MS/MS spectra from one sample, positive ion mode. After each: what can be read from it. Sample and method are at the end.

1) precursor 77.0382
51.0233:100[C4H3+ loss of C2H2] 50.0155:62[C4H2+•] 55.9347:14 77.0387:12[C6H5+ (precursor)] 53.0389:11 72.9371:5 53.0026:5
ID: Ion formula probably C6H5+. Confidence 0.67. Retention 9.5 min.

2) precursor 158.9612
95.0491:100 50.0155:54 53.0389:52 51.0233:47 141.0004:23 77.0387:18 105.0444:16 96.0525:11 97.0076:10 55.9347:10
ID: No formula scored well. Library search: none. Retention 9.5 min.

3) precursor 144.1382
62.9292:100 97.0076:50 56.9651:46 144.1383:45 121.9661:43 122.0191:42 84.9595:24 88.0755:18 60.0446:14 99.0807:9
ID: Ion C8H18NO+, likely [M+H]+ of C8H17NO; structure open. Some main peaks are unassigned, so the spectrum may be mixed. Retention 9.6 min.

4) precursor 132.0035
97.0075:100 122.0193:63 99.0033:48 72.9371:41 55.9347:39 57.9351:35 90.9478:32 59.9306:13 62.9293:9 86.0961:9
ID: Reads as inorganic or metal-containing ion. A better scan would help confirm this. Confidence 0.78. Retention 9.6 min.

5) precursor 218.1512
95.0490:100[C6H7O+] 51.0233:75[C4H3+] 50.0154:56[C4H2+•] 53.0389:55[C4H5+] 218.1513:54[C12H21NNaO+ (precursor)] 96.0523:48 143.9995:23 141.0002:21 161.0262:20 105.0448:19
ID: Ion C12H21NNaO+, likely [M+Na]+ of C12H21NO; structure open. This ion alone may not settle the call. Confidence 0.70. Retention 9.6 min.

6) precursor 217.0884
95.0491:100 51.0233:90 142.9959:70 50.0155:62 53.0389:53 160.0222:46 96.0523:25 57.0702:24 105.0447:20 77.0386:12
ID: By mass alone: 95.0491 C6H7O+, 57.0702 C4H9+, 53.0389 C4H5+, 51.0233 C4H3+. No formula scored well. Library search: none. Retention 9.6 min.

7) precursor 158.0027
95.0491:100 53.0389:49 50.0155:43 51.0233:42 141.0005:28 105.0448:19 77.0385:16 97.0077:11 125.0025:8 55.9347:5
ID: No formula scored well. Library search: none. Retention 9.6 min.

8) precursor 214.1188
95.0491:100[C6H7O+] 141.0005:69 51.0233:67[C4H3+] 158.0270:60 53.0389:52[C4H5+] 50.0155:51[C4H2+•] 105.0446:18 57.0702:14[C4H9+] 77.0384:9[C6H5+] 159.0300:5
ID: Ion formula probably C12H17NNaO+. This ion alone may not settle the call. Confidence 0.62. Retention 9.6 min.

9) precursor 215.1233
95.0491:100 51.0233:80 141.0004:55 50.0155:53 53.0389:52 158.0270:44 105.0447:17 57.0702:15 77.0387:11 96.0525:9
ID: By mass alone: 57.0702 C4H9+, 53.0389 C4H5+, 51.0233 C4H3+. No formula scored well. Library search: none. Retention 9.6 min.

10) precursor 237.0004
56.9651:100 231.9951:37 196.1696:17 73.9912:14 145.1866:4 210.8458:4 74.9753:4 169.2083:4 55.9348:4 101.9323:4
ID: Likely calcium adduct ion: CaC8H9N2O2S+. Confidence 0.56. Retention 9.6 min.

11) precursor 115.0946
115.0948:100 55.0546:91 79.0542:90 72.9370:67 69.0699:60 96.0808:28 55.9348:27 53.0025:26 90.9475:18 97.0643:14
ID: Tentatively Caprolactam, OC1=NCCCCC1 (C6H11NO, [M+H]+). What was isolated is the M+1 isotope of that ion. Confidence 0.67. Retention 9.6 min.

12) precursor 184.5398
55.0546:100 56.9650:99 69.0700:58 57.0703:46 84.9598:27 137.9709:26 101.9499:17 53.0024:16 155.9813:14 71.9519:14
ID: Reads as inorganic or metal-containing ion. A better scan would help confirm this. Confidence 0.78. Retention 9.6 min.

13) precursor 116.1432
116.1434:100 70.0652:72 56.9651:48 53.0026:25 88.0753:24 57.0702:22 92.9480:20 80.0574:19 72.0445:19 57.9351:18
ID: Neutral losses: C3H9N to 57.0702. By mass alone: 57.0702 C4H9+. No formula scored well. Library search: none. Retention 9.6 min.

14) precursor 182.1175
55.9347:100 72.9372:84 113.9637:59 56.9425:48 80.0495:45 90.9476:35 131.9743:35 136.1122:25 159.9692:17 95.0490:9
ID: Ion formula probably C10H16NO2+. This spectrum alone may not be enough to confirm it. Some main peaks are unassigned, so the spectrum may be mixed. Retention 9.6 min.

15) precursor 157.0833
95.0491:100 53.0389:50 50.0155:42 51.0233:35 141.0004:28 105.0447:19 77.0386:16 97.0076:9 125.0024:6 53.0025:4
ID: Ion formula probably C6H14NaO3+. This spectrum alone may not be enough to confirm it. Retention 9.6 min.

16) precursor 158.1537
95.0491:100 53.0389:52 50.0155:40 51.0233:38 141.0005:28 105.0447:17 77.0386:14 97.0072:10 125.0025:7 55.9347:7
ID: Ion formula probably C9H20NO+. This spectrum alone may not be enough to confirm it. Some main peaks are unassigned, so the spectrum may be mixed. Retention 9.7 min.

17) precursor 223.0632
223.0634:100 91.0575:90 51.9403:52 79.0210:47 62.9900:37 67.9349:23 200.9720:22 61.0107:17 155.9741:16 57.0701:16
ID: Neutral losses: C6H10O5 to 61.0107. By mass alone: 57.0701 C4H9+. No formula scored well. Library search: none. Retention 9.7 min.

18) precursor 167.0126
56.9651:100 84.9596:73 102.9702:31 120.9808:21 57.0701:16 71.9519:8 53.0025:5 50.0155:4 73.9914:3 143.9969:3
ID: Reads as inorganic or metal-containing ion. Confidence 0.80. Retention 9.7 min.

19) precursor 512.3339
104.1069:100[C5H14NO+] 184.0733:83[C5H15NO4P+] 512.3352:45[C24H51NO8P+ (precursor)] 86.0964:38[C5H12N+] 60.0810:30[C3H10N+] 71.0729:29 98.9842:24[H4O4P+] 124.9996:13[C2H6O4P+] 58.0654:8[C3H8N+] 56.0498:4
ID: Tentatively the lipid LPC 16:0;O (C24H50NO8P, [M+H]+). Confidence 0.81. Retention 9.7 min.

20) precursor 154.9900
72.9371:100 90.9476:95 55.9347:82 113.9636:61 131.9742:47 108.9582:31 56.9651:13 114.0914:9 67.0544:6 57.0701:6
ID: Reads as inorganic or metal-containing ion. Confidence 0.80. Retention 9.7 min.

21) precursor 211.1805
86.0963:100[C5H12N+] 95.0490:79[C6H7O+] 211.1809:61[C12H23N2O+ (precursor)] 51.0233:55[C4H3+] 141.0005:51 53.0390:41[C4H5+] 50.0155:38[C4H2+•] 69.0700:36[C5H9+] 55.0545:30[C4H7+] 112.0757:25[C6H10NO+ loss of C6H13N]
ID: Tentatively N-cyclohexylpiperidine-1-carboxamide, O=C(NC1CCCCC1)N1CCCCC1 (C12H22N2O, [M+H]+). A better scan would help confirm this. Confidence 0.66. Retention 9.7 min.
Structure candidates for C12H22N2O [M+H]+, most likely first: N-cyclohexylpiperidine-1-carboxamide, O=C(NC1CCCCC1)N1CCCCC1 66%; something else 34%

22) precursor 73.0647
55.0545:100[C4H7+ loss of H2O] 73.0648:19[C4H9O+ (precursor)] 60.9580:6
ID: Ion C4H9O+, likely [M+H]+ of C4H8O; structure open. Confidence 0.97. Retention 9.7 min.
Structure candidates for C4H8O [M+H]+, most likely first: 2-methylpropanal, CC(C)C=O 17%; 3-Buten-1-ol, C=CCCO 7%; Cyclobutanol, OC1CCC1 6%; Butanone, CCC(C)=O 6%; something else 64%

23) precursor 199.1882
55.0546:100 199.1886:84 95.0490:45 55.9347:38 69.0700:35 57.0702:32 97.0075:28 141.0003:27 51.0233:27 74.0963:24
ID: Ion C12H24NO+, likely [M+H]+ of C12H23NO; structure open. What was isolated is the M+1 isotope of that ion. Confidence 0.92. Retention 9.7 min.

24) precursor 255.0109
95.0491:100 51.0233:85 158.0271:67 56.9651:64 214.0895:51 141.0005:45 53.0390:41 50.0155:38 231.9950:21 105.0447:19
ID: By mass alone: 53.0390 C4H5+, 51.0233 C4H3+. No formula scored well. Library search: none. Retention 9.7 min.

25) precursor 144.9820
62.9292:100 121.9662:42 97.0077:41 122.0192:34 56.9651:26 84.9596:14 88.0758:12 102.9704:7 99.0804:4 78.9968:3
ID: Reads as inorganic or metal-containing ion. A better scan would help confirm this. Confidence 0.78. Retention 9.7 min.

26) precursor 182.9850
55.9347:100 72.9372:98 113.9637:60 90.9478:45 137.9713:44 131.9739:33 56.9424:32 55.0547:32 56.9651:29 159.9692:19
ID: Reads as inorganic or metal-containing ion. Confidence 0.80. Retention 9.8 min.

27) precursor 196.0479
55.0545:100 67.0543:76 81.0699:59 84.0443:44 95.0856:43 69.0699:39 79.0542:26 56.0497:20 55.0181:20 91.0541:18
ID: By mass alone: 91.0541 C7H7+, 84.0443 C4H6NO+, 56.0497 C3H6N+, 55.0181 C3H3O+. No formula scored well. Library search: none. Retention 9.8 min.

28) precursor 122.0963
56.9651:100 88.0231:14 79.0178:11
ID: Ion formula probably C8H12N+. Some main peaks are unassigned, so the spectrum may be mixed. Retention 9.8 min.

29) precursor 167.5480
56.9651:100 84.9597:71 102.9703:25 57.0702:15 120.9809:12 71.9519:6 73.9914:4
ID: Reads as inorganic or metal-containing ion. Confidence 0.80. Retention 9.8 min.

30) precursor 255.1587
95.0491:100[C6H7O+] 195.1379:90[C12H19O2+ loss of C2H4O2] 51.0233:77[C4H3+] 56.9651:69 158.0269:66 57.0702:56[C4H9+] 53.0389:51[C4H5+] 214.0896:44 50.0155:41[C4H2+•] 141.0004:37
ID: Ion C14H23O4+, likely [M+H]+ of C14H22O4; structure open. Confidence 0.78. Retention 9.8 min.

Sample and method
Sample origin: Homo sapiens
Acquired on: Q Exactive
Study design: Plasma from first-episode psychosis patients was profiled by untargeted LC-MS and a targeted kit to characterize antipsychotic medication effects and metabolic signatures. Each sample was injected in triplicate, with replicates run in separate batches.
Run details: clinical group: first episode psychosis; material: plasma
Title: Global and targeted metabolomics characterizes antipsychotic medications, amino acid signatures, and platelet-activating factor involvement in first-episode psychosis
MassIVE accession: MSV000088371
